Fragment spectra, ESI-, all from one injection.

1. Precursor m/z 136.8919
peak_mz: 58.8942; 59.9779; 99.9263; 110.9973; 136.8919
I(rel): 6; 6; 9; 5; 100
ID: Likely inorganic or metal-containing ion. Estimated probability 0.65. The spectrum may be mixed. RT = 13.7 min Energy setting: 77.

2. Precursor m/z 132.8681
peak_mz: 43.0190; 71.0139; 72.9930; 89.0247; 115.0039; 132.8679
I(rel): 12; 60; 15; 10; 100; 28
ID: No formula scored well. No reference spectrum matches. The spectrum may be mixed. RT = 13.7 min Energy setting: 77.

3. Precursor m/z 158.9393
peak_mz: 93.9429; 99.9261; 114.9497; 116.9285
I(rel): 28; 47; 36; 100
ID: Likely metal adduct ion. Estimated probability 0.82. RT = 13.7 min Energy setting: 77.

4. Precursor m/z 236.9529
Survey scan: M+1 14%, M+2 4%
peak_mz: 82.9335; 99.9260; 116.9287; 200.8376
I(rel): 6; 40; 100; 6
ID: Likely inorganic or metal-containing ion. This scan alone may not settle the call. Estimated probability 0.78. RT = 13.7 min Energy setting: 77.

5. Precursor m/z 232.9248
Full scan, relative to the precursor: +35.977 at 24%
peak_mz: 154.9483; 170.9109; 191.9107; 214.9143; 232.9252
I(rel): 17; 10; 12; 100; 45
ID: Likely inorganic or metal-containing ion. Estimated probability 0.65. RT = 13.7 min Energy setting: 77.

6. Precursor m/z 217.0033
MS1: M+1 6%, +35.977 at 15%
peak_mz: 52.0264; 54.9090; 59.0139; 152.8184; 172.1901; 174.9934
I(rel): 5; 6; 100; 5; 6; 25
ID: Losses from the precursor: C2H2O to 174.9934. Ranked ion formulas (unconfirmed): C4H11O6P2- (61% of fragment height); C5H5N4O4S- (61% of fragment height). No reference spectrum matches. RT = 13.7 min Energy setting: 77.

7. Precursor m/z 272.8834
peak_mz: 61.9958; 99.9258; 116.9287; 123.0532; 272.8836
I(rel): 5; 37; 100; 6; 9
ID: Likely inorganic or metal-containing ion. Estimated probability 0.65. RT = 13.7 min Energy setting: 77.

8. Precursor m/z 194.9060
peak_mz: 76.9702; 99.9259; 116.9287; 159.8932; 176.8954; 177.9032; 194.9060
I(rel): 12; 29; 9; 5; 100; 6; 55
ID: Likely inorganic or metal-containing ion. Estimated probability 0.80. RT = 13.7 min Energy setting: 77.

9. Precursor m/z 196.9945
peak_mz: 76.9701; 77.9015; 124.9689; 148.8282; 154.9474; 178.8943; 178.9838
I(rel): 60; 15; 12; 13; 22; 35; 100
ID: Likely inorganic or metal-containing ion. Estimated probability 0.80. RT = 13.8 min Energy setting: 77.

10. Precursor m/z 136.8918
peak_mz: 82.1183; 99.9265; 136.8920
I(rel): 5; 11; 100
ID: Likely inorganic or metal-containing ion. This scan alone may not settle the call. Estimated probability 0.78. The spectrum may be mixed. RT = 13.8 min Energy setting: 77.

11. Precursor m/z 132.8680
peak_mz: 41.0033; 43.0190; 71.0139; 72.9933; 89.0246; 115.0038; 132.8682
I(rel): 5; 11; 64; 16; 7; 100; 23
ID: No formula scored well. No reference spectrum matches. The spectrum may be mixed. RT = 13.8 min Energy setting: 77.

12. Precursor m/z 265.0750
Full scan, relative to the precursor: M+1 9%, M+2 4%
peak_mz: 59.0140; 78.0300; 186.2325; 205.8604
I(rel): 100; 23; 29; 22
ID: Best ion formula, uncertain: C10H17O6S-. Estimated probability 0.52. RT = 13.8 min Energy setting: 77.
Peak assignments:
  59.0140: C2H3O2-

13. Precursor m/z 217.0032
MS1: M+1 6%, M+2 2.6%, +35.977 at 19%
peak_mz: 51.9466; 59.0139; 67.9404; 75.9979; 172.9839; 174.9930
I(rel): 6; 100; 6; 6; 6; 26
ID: Losses from the precursor: C2H2O to 174.9930. Ranked ion formulas (unconfirmed): C5H5N4O4S- (71% of fragment height); C4H11O6P2- (61% of fragment height). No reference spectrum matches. RT = 13.8 min Energy setting: 77.

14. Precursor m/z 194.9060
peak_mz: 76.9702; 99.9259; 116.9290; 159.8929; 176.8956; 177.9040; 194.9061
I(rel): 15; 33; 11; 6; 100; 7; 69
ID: Likely inorganic or metal-containing ion. Estimated probability 0.80. RT = 13.8 min Energy setting: 77.

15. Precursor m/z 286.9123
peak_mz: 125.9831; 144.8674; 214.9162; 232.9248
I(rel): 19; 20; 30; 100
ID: Likely inorganic or metal-containing ion. Estimated probability 0.80. RT = 13.8 min Energy setting: 77.

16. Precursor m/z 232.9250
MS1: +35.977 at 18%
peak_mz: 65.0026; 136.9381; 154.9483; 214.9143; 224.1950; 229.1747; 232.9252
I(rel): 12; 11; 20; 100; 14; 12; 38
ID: Likely inorganic or metal-containing ion. Estimated probability 0.80. RT = 13.8 min Energy setting: 77.

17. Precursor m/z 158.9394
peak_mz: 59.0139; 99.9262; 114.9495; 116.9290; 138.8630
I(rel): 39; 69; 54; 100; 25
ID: Likely inorganic or metal-containing ion. Estimated probability 0.80. RT = 13.8 min Energy setting: 77.

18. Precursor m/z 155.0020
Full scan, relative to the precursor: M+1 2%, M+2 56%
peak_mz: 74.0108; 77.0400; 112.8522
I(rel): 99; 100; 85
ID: The ion is C3H7O5S-. This scan alone may not settle the call. RT = 13.8 min Energy setting: 77.

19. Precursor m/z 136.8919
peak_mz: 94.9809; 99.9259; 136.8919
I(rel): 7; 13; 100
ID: Likely inorganic or metal-containing ion. This scan alone may not settle the call. Estimated probability 0.78. The spectrum may be mixed. RT = 13.8 min Energy setting: 77.

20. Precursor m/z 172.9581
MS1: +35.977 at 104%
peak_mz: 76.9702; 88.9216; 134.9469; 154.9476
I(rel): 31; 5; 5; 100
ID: Likely inorganic or metal-containing ion. Estimated probability 0.65. RT = 13.8 min Energy setting: 77.

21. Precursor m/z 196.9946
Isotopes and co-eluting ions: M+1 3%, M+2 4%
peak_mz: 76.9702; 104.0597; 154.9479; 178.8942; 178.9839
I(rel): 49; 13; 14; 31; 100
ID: Likely inorganic or metal-containing ion. Estimated probability 0.80. RT = 13.8 min Energy setting: 77.

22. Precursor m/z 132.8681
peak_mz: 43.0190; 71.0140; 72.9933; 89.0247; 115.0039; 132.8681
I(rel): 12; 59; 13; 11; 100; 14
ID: No formula scored well. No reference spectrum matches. The spectrum may be mixed. RT = 13.8 min Energy setting: 77.

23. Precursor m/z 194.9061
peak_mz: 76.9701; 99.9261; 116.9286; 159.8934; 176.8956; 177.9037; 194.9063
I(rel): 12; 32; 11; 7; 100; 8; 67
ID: Likely inorganic or metal-containing ion. Estimated probability 0.80. RT = 13.8 min Energy setting: 77.

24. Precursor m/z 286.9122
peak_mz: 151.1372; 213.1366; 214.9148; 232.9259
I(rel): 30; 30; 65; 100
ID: Likely inorganic or metal-containing ion. Estimated probability 0.65. RT = 13.9 min Energy setting: 77.

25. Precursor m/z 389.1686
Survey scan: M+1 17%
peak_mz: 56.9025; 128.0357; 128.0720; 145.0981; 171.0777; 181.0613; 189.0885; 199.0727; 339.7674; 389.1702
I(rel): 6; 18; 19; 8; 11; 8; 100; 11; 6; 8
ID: [M-H]- of C15H26N4O8; probably alanyl-gamma-glutamyl-meso-diaminopimelic acid, CC(N)C(=O)NC(CCC(=O)NC(CCCC(N)C(=O)O)C(=O)O)C(=O)O or a near isomer. Estimated probability 0.74. RT = 13.9 min Energy setting: 77.
Peak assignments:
  128.0357: C5H6NO3-
  128.0720: C6H10NO2-
  145.0981: C6H13N2O2-
  171.0777: C7H11N2O3-
  181.0613: C8H9N2O3-
  189.0885: C7H13N2O4-
  199.0727: C8H11N2O4-
  389.1702: C15H25N4O8- precursor
Candidates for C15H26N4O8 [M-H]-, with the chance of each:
  74% alanyl-gamma-glutamyl-meso-diaminopimelic acid, CC(N)C(=O)NC(CCC(=O)NC(CCCC(N)C(=O)O)C(=O)O)C(=O)O
  5% CC(N)C(=O)NC(CCC(=O)O)C(=O)NC(CCCC(N)C(=O)O)C(=O)O
  21% not listed

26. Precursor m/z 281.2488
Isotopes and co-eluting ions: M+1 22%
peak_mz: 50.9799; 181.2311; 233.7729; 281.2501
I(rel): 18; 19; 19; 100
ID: The ion is C18H33O2-. RT = 13.9 min Energy setting: 77.

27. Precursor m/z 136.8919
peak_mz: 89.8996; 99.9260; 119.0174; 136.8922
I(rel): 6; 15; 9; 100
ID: Likely inorganic or metal-containing ion. This scan alone may not settle the call. Estimated probability 0.78. The spectrum may be mixed. RT = 13.9 min Energy setting: 77.

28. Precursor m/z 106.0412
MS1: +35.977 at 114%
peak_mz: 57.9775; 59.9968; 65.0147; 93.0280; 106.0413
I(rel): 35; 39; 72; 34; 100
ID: C5H4N3-; most likely C5H5N3 as [M-H]-. No structure assigned. RT = 13.9 min Energy setting: 77.

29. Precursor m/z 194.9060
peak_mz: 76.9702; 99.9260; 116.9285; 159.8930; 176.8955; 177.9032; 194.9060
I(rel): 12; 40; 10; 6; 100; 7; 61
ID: Likely inorganic or metal-containing ion. Estimated probability 0.80. RT = 13.9 min Energy setting: 77.

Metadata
Organism or sample type: Escherichia coli
Mass spectrometer: Thermo Orbitrap Exploris 240
Preparation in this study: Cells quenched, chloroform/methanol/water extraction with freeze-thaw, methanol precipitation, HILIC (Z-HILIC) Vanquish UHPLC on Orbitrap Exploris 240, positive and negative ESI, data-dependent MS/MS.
Sample: time: 4 h; material: bacterial cell pellet; strain: clinical isolate; dose: 4x MIC
Title: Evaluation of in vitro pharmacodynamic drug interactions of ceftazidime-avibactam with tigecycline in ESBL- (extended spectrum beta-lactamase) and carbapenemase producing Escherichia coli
